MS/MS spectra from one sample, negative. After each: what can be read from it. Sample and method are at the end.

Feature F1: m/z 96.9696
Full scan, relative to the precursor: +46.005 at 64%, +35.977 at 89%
strong (>30%): 60.9927 [CHO3- (HCl lost)] 78.9587 [CClO2- (H2O lost)]
medium (5-30%): 83.3581 83.6788 93.3427
-> Tentative composition CH2ClO3-. This scan alone may not settle the call. Retention 10.8 min. Collision energy 35.
Candidates, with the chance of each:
chloromethanetriol, OC(O)(O)Cl as [M-H]-, p=0.18
Carbonic acid, O=C(O)O as [M+Cl]-, p=0.03
something else, p=0.79

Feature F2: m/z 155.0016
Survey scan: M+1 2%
strong (>30%): 59.0135 [C2H3O2- (CH4O3S lost)]
weak (<5%): 76.9695
-> Tentative composition C3H7O5S-. The call may need more than this one scan. Retention 10.8 min. Collision energy 35.
Candidates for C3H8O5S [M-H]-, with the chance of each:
LLQ, O=S(=O)(O)CC(O)CO, p=0.45
2,2-dihydroxypropane-1-sulfonic acid, CC(O)(O)CS(=O)(=O)O, p=0.03
something else, p=0.52

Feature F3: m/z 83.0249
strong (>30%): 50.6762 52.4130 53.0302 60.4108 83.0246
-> Tentative composition C3H3N2O-. This scan alone may not settle the call. Much of the strong signal is not assigned to this ion. Retention 10.9 min. Collision energy 35.

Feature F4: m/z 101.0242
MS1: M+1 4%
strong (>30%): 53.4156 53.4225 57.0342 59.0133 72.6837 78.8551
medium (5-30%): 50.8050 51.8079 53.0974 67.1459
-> Tentative composition C4H5O3-. Much of the strong signal is not assigned to this ion. Retention 10.9 min. Collision energy 35.

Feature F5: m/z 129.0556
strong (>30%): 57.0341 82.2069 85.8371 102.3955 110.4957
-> The ion is C6H9O3-. This scan alone may not settle the call. Much of the strong signal is not assigned to this ion. Retention 10.9 min. Collision energy 35.

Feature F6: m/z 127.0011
strong (>30%): 59.0135 [C2H3O2- (CHNaO2 lost)]
medium (5-30%): 51.1199 51.9837 70.2291 89.3041
-> Tentative composition C3H4NaO4-. Another ion of the same compound would help confirm this. Retention 10.9 min. Collision energy 35.

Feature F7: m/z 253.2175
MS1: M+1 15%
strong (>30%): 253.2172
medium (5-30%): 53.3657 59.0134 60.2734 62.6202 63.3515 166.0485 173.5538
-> The ion is C16H29O2-. This scan alone may not settle the call. Retention 10.9 min. Collision energy 35.

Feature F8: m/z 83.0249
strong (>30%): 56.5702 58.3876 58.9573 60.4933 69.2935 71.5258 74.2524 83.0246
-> Tentative composition C3H3N2O-. This scan alone may not settle the call. Much of the strong signal is not assigned to this ion. Retention 10.9 min. Collision energy 35.

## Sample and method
Organism: Vibrio cholerae
Mass spectrometer: Thermo Fusion Orbitrap
Study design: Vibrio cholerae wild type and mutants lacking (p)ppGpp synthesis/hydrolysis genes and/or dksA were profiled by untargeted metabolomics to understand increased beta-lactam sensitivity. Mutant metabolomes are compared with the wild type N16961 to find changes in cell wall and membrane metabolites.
Method: hilic neg
Genotype: wild type
Strain: N16961 background
Material: bacterial cells
Project: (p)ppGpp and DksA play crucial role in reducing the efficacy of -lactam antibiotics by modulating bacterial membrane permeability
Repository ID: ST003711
